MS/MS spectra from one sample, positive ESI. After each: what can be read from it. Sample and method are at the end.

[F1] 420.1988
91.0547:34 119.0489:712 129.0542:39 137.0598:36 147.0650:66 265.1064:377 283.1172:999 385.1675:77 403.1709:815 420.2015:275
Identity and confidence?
Formula candidates: C20H31NNaO7+ 0.29; C17H30N3O9+ 0.19. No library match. Observed at 0.6 min.

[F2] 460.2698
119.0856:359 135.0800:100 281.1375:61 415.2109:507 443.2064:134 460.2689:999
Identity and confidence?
Best ion formula, uncertain: C26H38NO6+. Confidence 0.59. Observed at 0.6 min.
Peak formulas, by exact mass: m/z 460.2689 C26H38NO6+ precursor; m/z 415.2109 C24H31O6+ (loss of C2H7N); m/z 281.1375 C15H21O5+; m/z 135.0800 C9H11O+; m/z 119.0856 C9H11+

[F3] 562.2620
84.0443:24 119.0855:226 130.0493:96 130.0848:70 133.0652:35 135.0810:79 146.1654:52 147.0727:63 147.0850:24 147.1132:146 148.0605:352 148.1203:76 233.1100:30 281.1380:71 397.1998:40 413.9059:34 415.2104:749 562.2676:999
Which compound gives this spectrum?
Fragments with one fitting formula: 146.1654 C7H20N3+, 135.0810 C9H11O+, 130.0493 C5H8NO3+, 119.0855 C9H11+. No confident formula. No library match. Observed at 0.6 min.

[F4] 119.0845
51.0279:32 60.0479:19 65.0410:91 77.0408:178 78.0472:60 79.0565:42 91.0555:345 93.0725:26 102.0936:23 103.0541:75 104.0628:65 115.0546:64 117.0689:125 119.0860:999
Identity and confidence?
Fragments with one fitting formula: 103.0541 C8H7+. No confident formula. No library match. Observed at 0.7 min.

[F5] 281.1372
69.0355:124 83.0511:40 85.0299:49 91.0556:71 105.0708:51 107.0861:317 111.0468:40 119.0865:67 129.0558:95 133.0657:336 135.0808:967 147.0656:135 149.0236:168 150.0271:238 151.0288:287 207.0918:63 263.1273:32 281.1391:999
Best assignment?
Ion C15H21O5+, likely [M+H]+ of C15H20O5; structure open. Confidence 0.75. Observed at 0.7 min.
Peak formulas, by exact mass: m/z 281.1391 C15H21O5+ precursor; m/z 149.0236 C8H5O3+; m/z 147.0656 C6H11O4+; m/z 135.0808 C9H11O+; m/z 133.0657 C9H9O+; m/z 129.0558 C6H9O3+; m/z 119.0865 C9H11+; m/z 107.0861 C8H11+; m/z 105.0708 C8H9+

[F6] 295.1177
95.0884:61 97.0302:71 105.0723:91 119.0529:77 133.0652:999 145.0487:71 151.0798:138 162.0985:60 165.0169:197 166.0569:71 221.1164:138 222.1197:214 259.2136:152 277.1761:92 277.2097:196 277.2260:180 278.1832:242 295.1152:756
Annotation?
Best ion formula, uncertain: C15H19O6+. A better scan would help confirm this. Observed at 0.7 min.

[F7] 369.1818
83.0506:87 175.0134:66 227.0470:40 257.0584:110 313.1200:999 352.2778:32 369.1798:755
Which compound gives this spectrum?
Losses from the precursor: C4H8 to 313.1200. Formula candidates: C18H29N2O4S+ 0.10. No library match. Observed at 0.8 min.

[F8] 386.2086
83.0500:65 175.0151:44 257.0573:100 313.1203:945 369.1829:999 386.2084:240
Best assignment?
Best ion formula, uncertain: C19H33NO5P+. Confidence 0.57. Observed at 0.8 min.
Peak formulas, by exact mass: m/z 386.2084 C19H33NO5P+ precursor; m/z 369.1829 C19H30O5P+ (loss of NH3); m/z 313.1203 C15H22O5P+ (loss of C4H11N); m/z 257.0573 C11H14O5P+; m/z 175.0151 C6H8O4P+; m/z 83.0500 C5H7O+

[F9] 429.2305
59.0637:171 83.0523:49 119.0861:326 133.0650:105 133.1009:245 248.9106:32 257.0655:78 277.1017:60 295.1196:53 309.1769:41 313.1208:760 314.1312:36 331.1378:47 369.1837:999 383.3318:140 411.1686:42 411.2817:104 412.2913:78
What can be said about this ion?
Fragments with one fitting formula: 133.1009 C10H13+, 119.0861 C9H11+. No confident formula. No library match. Observed at 0.9 min.

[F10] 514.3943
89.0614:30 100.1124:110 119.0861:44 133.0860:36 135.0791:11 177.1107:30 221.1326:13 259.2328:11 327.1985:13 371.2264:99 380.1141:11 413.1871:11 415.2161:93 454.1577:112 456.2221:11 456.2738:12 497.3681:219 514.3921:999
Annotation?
Best ion formula, uncertain: C25H56NO9+. Confidence 0.81. Observed at 0.9 min.
Peak formulas, by exact mass: m/z 514.3921 C25H56NO9+ precursor; m/z 497.3681 C25H53O9+ (loss of NH3); m/z 371.2264 C16H35O9+; m/z 221.1326 C17H17+; m/z 133.0860 C6H13O3+; m/z 119.0861 C9H11+

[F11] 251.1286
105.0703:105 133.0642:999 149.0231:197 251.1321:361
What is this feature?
Ion C14H19O4+, likely [M+H]+ of C14H18O4; structure open. Likely class: Benzene and substituted derivatives. Confidence 0.81. Observed at 0.9 min.
Peak formulas, by exact mass: m/z 149.0231 C8H5O3+; m/z 133.0642 C9H9O+; m/z 105.0703 C8H9+

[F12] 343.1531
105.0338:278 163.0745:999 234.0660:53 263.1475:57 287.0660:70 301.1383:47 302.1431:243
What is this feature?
[M+H]+ of C20H22O5; probably Di(propylene glycol) dibenzoate, CC(COCC(C)OC(=O)c1ccccc1)OC(=O)c1ccccc1 or a near isomer. A better scan would help confirm this. Confidence 0.71. Observed at 0.9 min.
Structure candidates for C20H22O5 [M+H]+, most likely first: 0.30 Di(propylene glycol) dibenzoate, CC(COCC(C)OC(=O)c1ccccc1)OC(=O)c1ccccc1; 0.03 3-(3-benzoyloxypropoxy)propyl benzoate, O=C(OCCCOCCCOC(=O)c1ccccc1)c1ccccc1; 0.03 2-(2-benzoyloxypropoxy)propyl benzoate, CC(COC(=O)c1ccccc1)OCC(C)OC(=O)c1ccccc1; 0.64 not listed
Peak formulas, by exact mass: m/z 163.0745 C10H11O2+; m/z 105.0338 C7H5O+

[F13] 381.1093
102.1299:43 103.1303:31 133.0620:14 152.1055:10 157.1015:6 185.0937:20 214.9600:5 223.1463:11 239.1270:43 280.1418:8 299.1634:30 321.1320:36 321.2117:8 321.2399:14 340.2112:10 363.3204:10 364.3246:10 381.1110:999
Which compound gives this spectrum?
Best ion formula, uncertain: C20H22KO5+. Another ion of the same compound would help confirm this. Observed at 0.9 min.

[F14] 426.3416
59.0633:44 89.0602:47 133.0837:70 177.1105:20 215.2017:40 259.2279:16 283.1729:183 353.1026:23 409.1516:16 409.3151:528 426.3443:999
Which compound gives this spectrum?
Ion C21H48NO7+, likely [M+NH4]+ of C21H44O7; structure open. Likely class: Organooxygen compounds. Confidence 0.90. Observed at 0.9 min.
Structure candidates for C21H44O7 [M+NH4]+, most likely first: 0.45 CCCCCCCCCOCCOCCOCCOCCOCCOCCO; 0.55 not listed
Peak formulas, by exact mass: m/z 426.3443 C21H48NO7+ precursor; m/z 409.3151 C21H45O7+ (loss of NH3); m/z 215.2017 C13H27O2+; m/z 89.0602 C4H9O2+

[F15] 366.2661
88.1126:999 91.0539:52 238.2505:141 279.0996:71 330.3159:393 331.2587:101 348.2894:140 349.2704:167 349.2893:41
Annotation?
Fragments with one fitting formula: 91.0539 C7H7+, 88.1126 C5H14N+. No confident formula. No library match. Observed at 1.0 min.

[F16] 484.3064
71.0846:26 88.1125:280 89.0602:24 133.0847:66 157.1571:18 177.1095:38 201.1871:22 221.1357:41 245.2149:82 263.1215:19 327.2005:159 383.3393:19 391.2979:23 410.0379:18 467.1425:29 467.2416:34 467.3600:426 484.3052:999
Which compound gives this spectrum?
Fragments with one fitting formula: 89.0602 C4H9O2+, 88.1125 C5H14N+, 71.0846 C5H11+. No confident formula. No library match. Observed at 1.0 min.

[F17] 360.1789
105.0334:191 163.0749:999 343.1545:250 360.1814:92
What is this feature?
Tentatively Di(propylene glycol) dibenzoate, CC(COCC(C)OC(=O)c1ccccc1)OC(=O)c1ccccc1 or a related isomer (C20H22O5, [M+NH4]+). Confidence 0.58. Observed at 1.0 min.
Structure candidates for C20H22O5 [M+NH4]+, most likely first: 0.40 Di(propylene glycol) dibenzoate, CC(COCC(C)OC(=O)c1ccccc1)OC(=O)c1ccccc1; 0.08 3-(3-benzoyloxypropoxy)propyl benzoate, O=C(OCCCOCCCOC(=O)c1ccccc1)c1ccccc1; 0.04 2-(2-benzoyloxypropoxy)propyl benzoate, CC(COC(=O)c1ccccc1)OCC(C)OC(=O)c1ccccc1; 0.03 2-(1-benzoyloxypropan-2-yloxy)propyl benzoate, CC(COC(=O)c1ccccc1)OC(C)COC(=O)c1ccccc1; 0.45 not listed
Peak formulas, by exact mass: m/z 360.1814 C20H26NO5+ precursor; m/z 343.1545 C20H23O5+ (loss of NH3); m/z 163.0749 C10H11O2+; m/z 105.0334 C7H5O+

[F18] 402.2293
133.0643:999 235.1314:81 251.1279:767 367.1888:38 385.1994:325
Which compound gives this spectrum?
Formula candidates: C23H32NO5+ 0.40. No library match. Observed at 1.0 min.

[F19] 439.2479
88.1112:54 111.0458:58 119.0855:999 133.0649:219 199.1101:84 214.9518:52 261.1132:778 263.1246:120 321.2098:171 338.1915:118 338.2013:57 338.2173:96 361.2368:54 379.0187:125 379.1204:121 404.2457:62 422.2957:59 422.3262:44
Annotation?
Fragments with one fitting formula: 119.0855 C9H11+, 88.1112 C5H14N+. No confident formula. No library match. Observed at 1.0 min.

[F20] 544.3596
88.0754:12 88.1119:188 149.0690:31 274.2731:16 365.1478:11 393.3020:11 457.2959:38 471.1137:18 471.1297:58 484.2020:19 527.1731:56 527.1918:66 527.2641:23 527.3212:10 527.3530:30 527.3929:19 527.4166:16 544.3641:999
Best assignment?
Fragments with one fitting formula: 88.1119 C5H14N+, 88.0754 C4H10NO+. No confident formula. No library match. Observed at 1.0 min.

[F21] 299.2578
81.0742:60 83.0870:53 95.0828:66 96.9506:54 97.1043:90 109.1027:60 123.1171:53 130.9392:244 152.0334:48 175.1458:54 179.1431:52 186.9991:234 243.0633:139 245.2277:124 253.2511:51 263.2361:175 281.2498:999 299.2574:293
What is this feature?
Composition C18H35O3+; not identified further. A better scan would help confirm this. Observed at 1.1 min.

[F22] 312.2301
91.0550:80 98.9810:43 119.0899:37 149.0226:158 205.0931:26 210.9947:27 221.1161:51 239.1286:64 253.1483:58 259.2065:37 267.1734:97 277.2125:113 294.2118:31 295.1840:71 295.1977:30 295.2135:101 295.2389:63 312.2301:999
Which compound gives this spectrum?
Losses from the precursor: C2H7N to 267.1734. Fragments with one fitting formula: 91.0550 C7H7+. Possible markers: 91.0550 (benzyl or tropylium). No confident formula. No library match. Observed at 1.1 min.

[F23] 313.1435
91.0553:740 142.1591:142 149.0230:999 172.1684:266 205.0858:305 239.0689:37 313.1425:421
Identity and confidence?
[M+H]+ of C19H20O4; probably Benzyl butyl phthalate, CCCCOC(=O)c1ccccc1C(=O)OCc1ccccc1 or a near isomer. Likely class: Benzene and substituted derivatives. Confidence 0.80. Observed at 1.1 min.
Structure candidates for C19H20O4 [M+H]+, most likely first: 0.47 Benzyl butyl phthalate, CCCCOC(=O)c1ccccc1C(=O)OCc1ccccc1; 0.53 not listed
Peak formulas, by exact mass: m/z 313.1425 C19H21O4+ precursor; m/z 205.0858 C12H13O3+; m/z 149.0230 C8H5O3+; m/z 91.0553 C7H7+

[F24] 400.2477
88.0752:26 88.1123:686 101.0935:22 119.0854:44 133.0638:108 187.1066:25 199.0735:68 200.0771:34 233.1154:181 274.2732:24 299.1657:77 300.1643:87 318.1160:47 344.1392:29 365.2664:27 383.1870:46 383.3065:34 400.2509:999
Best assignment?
Fragments with one fitting formula: 119.0854 C9H11+, 88.1123 C5H14N+. No confident formula. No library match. Observed at 1.1 min.

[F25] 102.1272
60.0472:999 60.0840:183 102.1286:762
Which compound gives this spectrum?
Best ion formula, uncertain: C6H16N+. Observed at 1.1 min.

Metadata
Method: positive mode QTOF
Run type: pooled QC
Project: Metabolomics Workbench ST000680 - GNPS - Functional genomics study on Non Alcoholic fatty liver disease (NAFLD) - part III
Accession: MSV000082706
